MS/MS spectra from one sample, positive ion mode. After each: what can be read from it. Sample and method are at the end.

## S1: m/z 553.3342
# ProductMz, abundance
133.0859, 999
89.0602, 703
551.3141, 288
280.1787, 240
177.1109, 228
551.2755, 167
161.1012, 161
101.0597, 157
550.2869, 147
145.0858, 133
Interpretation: Fragments with one fitting formula: 145.0858 C7H13O3+, 133.0859 C6H13O3+, 101.0597 C5H9O2+, 89.0602 C4H9O2+. Retention time: 3.3 min.

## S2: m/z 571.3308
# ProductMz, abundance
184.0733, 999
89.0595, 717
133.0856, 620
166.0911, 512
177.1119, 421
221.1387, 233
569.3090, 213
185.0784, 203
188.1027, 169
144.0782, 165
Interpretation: Fragments with one fitting formula: 133.0856 C6H13O3+, 89.0595 C4H9O2+. Retention time: 3.4 min.

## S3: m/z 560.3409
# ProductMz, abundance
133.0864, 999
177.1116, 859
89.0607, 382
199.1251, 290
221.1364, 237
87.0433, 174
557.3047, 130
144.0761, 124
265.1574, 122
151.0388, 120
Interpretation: Best ion formula, uncertain: C28H50NO10+. This scan alone may not settle the call. Retention time: 3.4 min.
Peaks: 87.0433: C4H7O2+; 133.0864: C6H13O3+; 151.0388: C8H7O3+; 177.1116: C8H17O4+; 265.1574: C19H21O+

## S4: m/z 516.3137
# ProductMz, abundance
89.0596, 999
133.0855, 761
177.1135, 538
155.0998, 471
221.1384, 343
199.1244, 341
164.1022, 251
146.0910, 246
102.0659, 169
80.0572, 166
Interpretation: Best ion formula, uncertain: C26H46NO9+. This scan alone may not settle the call. Retention time: 3.3 min.

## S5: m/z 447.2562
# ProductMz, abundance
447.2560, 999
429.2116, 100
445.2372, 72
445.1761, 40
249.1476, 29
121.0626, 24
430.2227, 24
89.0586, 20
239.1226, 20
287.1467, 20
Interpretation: No annotation. Retention time: 3.3 min.

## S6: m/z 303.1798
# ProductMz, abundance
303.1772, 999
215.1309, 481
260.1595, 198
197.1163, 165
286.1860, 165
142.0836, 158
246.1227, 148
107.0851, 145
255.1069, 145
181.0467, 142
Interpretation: Fragments with one fitting formula: 107.0851 C8H11+. Retention time: 3.3 min.

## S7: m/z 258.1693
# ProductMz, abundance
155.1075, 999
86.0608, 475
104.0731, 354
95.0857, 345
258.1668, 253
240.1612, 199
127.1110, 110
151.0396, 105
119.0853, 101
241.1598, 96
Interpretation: C13H24NO4+; most likely C13H23NO4 as [M+H]+. No structure assigned. Retention time: 3.3 min.

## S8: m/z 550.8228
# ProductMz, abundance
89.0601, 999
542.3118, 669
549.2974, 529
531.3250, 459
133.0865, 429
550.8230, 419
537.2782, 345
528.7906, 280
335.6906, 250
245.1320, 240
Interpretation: Fragments with one fitting formula: 133.0865 C6H13O3+, 89.0601 C4H9O2+. Retention time: 3.2 min.

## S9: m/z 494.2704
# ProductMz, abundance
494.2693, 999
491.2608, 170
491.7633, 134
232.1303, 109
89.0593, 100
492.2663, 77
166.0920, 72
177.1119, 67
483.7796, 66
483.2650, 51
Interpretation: Best ion formula, uncertain: C24H41NNaO8+. Another ion of the same compound would help confirm this. Retention time: 3.2 min.

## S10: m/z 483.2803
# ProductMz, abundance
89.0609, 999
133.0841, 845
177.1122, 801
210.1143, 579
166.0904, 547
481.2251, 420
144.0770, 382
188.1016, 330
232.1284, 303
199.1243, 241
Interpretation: Best ion formula, uncertain: C22H43O11+. Another ion of the same compound would help confirm this. Much of the strong signal is not assigned to this ion. Retention time: 3.2 min.

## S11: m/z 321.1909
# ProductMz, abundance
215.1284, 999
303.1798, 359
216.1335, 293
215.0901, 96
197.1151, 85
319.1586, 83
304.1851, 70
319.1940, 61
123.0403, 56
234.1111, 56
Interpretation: Best ion formula, uncertain: C16H25N4O3+. This scan alone may not settle the call. Retention time: 3.3 min.
Peaks: 215.1284: C12H15N4+; 303.1798: C16H23N4O2+ (loss of H2O)
Ranked candidates for C16H24N4O3 [M+H]+: CN1CCN(c2ccc([N+](=O)[O-])c(NCC3CCCO3)c2)CC1: 30%; CCNc1cc(N2CCN(C(=O)C(C)C)CC2)ccc1[N+](=O)[O-]: 5%; not listed: 65%

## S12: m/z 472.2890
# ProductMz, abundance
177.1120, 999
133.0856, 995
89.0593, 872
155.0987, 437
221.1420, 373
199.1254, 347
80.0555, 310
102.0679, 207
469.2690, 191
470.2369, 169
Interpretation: Best ion formula, uncertain: C24H42NO8+. This scan alone may not settle the call. Retention time: 3.2 min.
Peaks: 89.0593: C4H9O2+; 133.0856: C6H13O3+; 177.1120: C8H17O4+

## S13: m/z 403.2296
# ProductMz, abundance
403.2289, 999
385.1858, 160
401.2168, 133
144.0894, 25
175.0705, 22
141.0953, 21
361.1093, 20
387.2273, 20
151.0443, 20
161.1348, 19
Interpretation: Best ion formula, uncertain: C24H35O3S+. This scan alone may not settle the call. Retention time: 3.3 min.

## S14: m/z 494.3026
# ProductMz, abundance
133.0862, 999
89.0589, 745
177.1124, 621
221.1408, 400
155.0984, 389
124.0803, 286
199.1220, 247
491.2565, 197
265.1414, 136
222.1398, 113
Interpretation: Fragments with one fitting formula: 133.0862 C6H13O3+, 89.0589 C4H9O2+. Retention time: 3.3 min.

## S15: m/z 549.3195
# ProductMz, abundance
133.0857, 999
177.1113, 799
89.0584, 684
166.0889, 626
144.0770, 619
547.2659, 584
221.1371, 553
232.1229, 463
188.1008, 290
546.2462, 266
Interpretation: Fragments with one fitting formula: 133.0857 C6H13O3+. Retention time: 3.4 min.
